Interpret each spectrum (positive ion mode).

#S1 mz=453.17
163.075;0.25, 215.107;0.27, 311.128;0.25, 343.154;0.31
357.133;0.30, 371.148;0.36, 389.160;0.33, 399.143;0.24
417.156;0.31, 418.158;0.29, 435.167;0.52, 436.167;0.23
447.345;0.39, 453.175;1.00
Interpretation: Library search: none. Formula: undetermined. Eluted at 5.2 min.

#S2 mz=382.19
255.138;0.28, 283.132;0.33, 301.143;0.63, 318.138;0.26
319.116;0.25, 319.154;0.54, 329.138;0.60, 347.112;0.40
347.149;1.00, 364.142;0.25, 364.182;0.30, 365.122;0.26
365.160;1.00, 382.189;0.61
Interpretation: Reads as metal adduct ion. (p = 0.83). Eluted at 5.3 min.

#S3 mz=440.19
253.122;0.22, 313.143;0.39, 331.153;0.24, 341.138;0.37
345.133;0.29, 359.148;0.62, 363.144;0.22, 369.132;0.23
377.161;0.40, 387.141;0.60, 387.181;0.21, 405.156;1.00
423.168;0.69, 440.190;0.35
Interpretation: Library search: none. Formula: undetermined. Eluted at 5.3 min.

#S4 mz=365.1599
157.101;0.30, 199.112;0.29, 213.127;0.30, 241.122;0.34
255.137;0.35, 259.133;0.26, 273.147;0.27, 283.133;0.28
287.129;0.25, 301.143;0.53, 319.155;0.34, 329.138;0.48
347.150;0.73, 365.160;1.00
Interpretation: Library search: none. Formula: undetermined. By mass alone: 157.101 C12H13+. Eluted at 5.4 min.

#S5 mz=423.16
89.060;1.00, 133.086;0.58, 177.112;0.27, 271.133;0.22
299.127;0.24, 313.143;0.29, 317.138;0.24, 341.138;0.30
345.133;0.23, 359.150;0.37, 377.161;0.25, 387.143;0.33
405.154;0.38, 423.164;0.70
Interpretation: Reads as metal adduct ion. (p = 0.57). Eluted at 5.2 min.

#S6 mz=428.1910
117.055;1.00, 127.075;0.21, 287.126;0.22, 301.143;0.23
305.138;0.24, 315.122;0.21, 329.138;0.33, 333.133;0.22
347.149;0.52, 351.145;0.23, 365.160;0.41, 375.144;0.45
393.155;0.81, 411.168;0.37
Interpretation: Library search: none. Formula: undetermined. By mass alone: 127.075 C7H11O2+, 117.055 C5H9O3+. Eluted at 5.3 min.

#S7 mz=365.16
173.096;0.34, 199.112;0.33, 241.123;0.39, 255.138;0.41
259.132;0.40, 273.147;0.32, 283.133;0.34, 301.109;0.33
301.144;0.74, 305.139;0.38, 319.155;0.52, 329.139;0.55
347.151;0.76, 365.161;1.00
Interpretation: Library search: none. Formula: undetermined. Eluted at 5.2 min.

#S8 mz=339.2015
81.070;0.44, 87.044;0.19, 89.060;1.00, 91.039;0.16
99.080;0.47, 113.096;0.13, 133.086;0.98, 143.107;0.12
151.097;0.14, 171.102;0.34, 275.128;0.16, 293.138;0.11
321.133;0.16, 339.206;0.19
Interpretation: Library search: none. Formula: undetermined. By mass alone: 133.086 C6H13O3+, 113.096 C7H13O+, 99.080 C6H11O+, 91.039 C3H7O3+, 89.060 C4H9O2+, 87.044 C4H7O2+, 81.070 C6H9+. Often a marker: 133.086 (polyethylene glycol unit), 89.060 (polyethylene glycol unit); isomers are possible. Eluted at 5.3 min.

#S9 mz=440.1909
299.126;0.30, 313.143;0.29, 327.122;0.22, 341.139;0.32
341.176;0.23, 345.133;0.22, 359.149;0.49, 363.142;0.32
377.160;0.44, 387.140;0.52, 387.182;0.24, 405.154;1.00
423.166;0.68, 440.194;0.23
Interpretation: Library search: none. Formula: undetermined. Eluted at 5.4 min.

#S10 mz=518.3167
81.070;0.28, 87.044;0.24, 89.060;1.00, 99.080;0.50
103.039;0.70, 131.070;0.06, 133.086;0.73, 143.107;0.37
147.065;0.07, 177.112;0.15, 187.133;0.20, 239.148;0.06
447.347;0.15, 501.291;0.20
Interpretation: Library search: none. Formula: undetermined. By mass alone: 143.107 C8H15O2+, 133.086 C6H13O3+, 103.039 C4H7O3+, 99.080 C6H11O+, 89.060 C4H9O2+, 87.044 C4H7O2+, 81.070 C6H9+. Often a marker: 133.086 (polyethylene glycol unit), 89.060 (polyethylene glycol unit); isomers are possible. Eluted at 5.3 min.

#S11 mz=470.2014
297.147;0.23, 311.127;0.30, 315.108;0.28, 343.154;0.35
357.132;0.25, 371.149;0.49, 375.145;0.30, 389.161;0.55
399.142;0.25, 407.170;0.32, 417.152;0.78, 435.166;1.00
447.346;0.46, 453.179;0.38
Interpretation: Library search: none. Formula: undetermined. Eluted at 5.2 min.

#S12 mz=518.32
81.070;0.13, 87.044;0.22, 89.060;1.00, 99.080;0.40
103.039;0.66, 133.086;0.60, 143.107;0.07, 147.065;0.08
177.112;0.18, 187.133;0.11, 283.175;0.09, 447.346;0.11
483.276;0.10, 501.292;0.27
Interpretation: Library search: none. Formula: undetermined. By mass alone: 143.107 C8H15O2+, 133.086 C6H13O3+, 103.039 C4H7O3+, 99.080 C6H11O+, 89.060 C4H9O2+, 87.044 C4H7O2+, 81.070 C6H9+. Often a marker: 133.086 (polyethylene glycol unit), 89.060 (polyethylene glycol unit); isomers are possible. Eluted at 5.2 min.

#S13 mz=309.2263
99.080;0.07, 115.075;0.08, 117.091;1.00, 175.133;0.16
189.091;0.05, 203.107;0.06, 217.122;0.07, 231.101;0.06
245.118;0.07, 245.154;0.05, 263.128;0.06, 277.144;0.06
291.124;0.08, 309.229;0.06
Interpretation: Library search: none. Formula: undetermined. By mass alone: 117.091 C6H13O2+, 99.080 C6H11O+. Eluted at 5.5 min.

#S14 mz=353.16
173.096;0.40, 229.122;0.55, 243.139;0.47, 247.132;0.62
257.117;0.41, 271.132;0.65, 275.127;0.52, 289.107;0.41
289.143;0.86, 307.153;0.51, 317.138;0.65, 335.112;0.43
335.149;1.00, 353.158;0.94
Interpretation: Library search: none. Formula: undetermined. Eluted at 5.2 min.

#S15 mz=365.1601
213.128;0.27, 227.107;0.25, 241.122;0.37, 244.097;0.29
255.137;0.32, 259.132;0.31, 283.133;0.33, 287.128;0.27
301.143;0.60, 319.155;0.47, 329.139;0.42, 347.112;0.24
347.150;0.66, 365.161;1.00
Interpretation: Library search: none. Formula: undetermined. Eluted at 5.3 min.

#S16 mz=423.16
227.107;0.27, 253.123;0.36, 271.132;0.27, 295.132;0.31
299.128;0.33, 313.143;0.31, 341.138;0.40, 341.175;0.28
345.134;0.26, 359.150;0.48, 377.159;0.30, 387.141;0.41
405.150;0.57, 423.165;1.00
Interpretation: Reads as metal adduct ion. (p = 0.60). Eluted at 5.5 min.

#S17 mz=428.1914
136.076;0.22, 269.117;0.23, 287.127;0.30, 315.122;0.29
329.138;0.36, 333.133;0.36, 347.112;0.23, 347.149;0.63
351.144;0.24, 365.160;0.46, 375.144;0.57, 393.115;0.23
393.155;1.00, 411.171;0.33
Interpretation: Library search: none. Formula: undetermined. By mass alone: 136.076 C8H10NO+. Often a marker: 136.076 (tyrosine immonium); isomers are possible. Eluted at 5.2 min.

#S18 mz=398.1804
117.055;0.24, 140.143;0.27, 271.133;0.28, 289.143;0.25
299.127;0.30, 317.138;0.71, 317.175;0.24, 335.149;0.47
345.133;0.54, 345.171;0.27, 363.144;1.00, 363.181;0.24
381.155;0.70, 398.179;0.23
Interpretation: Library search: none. Formula: undetermined. By mass alone: 140.143 C9H18N+, 117.055 C5H9O3+. Eluted at 5.3 min.

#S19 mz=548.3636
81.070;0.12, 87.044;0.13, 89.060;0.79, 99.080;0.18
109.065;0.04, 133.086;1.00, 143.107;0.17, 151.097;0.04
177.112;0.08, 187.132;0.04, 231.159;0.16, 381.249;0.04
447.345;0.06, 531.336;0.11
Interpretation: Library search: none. Formula: undetermined. By mass alone: 133.086 C6H13O3+, 99.080 C6H11O+, 89.060 C4H9O2+, 87.044 C4H7O2+, 81.070 C6H9+. Often a marker: 133.086 (polyethylene glycol unit), 89.060 (polyethylene glycol unit); isomers are possible. Eluted at 5.4 min.

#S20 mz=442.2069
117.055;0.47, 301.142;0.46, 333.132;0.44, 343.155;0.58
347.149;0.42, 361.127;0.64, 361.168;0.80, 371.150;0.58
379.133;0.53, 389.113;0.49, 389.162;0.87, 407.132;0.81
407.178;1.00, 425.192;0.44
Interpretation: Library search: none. Formula: undetermined. By mass alone: 117.055 C5H9O3+. Eluted at 5.3 min.

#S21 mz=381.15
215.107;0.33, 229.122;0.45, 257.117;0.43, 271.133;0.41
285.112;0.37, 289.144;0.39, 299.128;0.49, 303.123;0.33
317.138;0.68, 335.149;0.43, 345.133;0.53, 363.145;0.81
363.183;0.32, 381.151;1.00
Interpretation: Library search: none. Formula: undetermined. Eluted at 5.3 min.

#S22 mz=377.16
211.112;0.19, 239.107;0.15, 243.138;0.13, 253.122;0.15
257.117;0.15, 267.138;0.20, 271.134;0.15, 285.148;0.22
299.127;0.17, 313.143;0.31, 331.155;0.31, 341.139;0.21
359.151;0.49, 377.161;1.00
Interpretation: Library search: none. Formula: undetermined. Eluted at 5.3 min.

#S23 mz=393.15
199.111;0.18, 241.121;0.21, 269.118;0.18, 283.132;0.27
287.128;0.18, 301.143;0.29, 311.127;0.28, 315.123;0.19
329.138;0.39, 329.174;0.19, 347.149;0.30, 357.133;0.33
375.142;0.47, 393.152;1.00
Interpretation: Probably not a sample metabolite as such: calcium adduct ion, CaC15H31NO6S+. (p = 0.52). Eluted at 5.4 min.

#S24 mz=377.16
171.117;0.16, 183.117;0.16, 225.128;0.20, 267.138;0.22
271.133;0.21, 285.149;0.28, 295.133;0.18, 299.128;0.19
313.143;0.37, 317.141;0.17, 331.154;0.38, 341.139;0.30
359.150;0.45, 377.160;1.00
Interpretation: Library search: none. Formula: undetermined. By mass alone: 171.117 C13H15+. Eluted at 5.5 min.

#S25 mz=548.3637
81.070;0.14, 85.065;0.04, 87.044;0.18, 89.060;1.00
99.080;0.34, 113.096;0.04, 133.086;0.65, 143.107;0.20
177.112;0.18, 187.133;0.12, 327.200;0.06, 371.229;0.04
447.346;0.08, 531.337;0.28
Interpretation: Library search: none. Formula: undetermined. By mass alone: 143.107 C8H15O2+, 133.086 C6H13O3+, 99.080 C6H11O+, 89.060 C4H9O2+, 87.044 C4H7O2+, 81.070 C6H9+. Often a marker: 133.086 (polyethylene glycol unit), 89.060 (polyethylene glycol unit); isomers are possible. Eluted at 5.2 min.

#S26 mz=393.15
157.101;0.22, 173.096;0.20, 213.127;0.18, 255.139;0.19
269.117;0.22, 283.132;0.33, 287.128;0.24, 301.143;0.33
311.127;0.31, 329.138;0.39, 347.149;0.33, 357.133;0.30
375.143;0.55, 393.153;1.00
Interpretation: Probably not a sample metabolite as such: calcium adduct ion, CaC15H31NO6S+. (p = 0.52). Eluted at 5.3 min.

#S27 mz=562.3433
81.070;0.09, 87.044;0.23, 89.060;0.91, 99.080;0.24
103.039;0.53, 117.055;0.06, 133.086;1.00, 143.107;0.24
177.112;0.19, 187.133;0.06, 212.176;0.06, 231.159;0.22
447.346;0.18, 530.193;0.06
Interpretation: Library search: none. Formula: undetermined. By mass alone: 143.107 C8H15O2+, 133.086 C6H13O3+, 117.055 C5H9O3+, 103.039 C4H7O3+, 99.080 C6H11O+, 89.060 C4H9O2+, 87.044 C4H7O2+, 81.070 C6H9+. Often a marker: 133.086 (polyethylene glycol unit), 89.060 (polyethylene glycol unit); isomers are possible. Eluted at 5.5 min.

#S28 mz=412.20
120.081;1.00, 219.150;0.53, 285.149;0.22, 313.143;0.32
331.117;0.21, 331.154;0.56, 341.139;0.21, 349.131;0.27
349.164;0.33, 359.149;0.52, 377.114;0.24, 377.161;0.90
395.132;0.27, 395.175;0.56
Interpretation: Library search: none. Formula: undetermined. By mass alone: 120.081 C8H10N+. Often a marker: 120.081 (phenylalanine immonium); isomers are possible. Eluted at 5.5 min.

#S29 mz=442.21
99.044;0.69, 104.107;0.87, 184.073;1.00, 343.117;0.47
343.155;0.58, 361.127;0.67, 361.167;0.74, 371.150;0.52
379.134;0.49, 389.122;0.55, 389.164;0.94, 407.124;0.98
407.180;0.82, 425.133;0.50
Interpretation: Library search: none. Formula: undetermined. By mass alone: 104.107 C5H14NO+, 99.044 C5H7O2+. Often a marker: 104.107 (choline); isomers are possible. Eluted at 5.2 min.

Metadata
Source given for the study: environmental samples
Instrument: Q Exactive
Preparation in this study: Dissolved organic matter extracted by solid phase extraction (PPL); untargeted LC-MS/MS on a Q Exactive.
This injection: material: coral reef dissolved organic matter (PPL extract); setting: coral reef incubation experiment; extract: solid phase extraction PPL
Data set: Coral reef DOM - REACTOME Hawaii 2017
Keywords: Coral, Incubation, Marine DOM
